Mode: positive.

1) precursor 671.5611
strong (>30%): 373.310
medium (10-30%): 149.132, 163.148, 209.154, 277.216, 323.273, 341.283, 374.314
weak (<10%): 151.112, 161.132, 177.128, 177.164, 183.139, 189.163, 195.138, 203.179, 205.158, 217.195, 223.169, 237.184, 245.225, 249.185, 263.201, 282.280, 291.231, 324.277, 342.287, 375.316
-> Ion formula probably C43H75O5+. RT = 266 s.
Assigned peaks: 177.128: C12H17O+ | 177.164: C13H21+ | 189.163: C14H21+ | 195.138: C12H19O2+ | 203.179: C15H23+ | 205.158: C14H21O+ | 209.154: C13H21O2+ | 217.195: C16H25+ | 223.169: C14H23O2+ | 237.184: C15H25O2+ | 245.225: C18H29+ | 263.201: C17H27O2+ | 291.231: C19H31O2+ | 323.273: C24H35+ | 341.283: C24H37O+ | 373.310: C25H41O2+

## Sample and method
Acquired on: maXis
Method: LC-MS/MS, maXis Q-ToF, positive mode
Material: synthetic acyl ester mixture with fatty acid C18:2
Run type: standard
Dataset: Synthetic mixtures of acyl esters
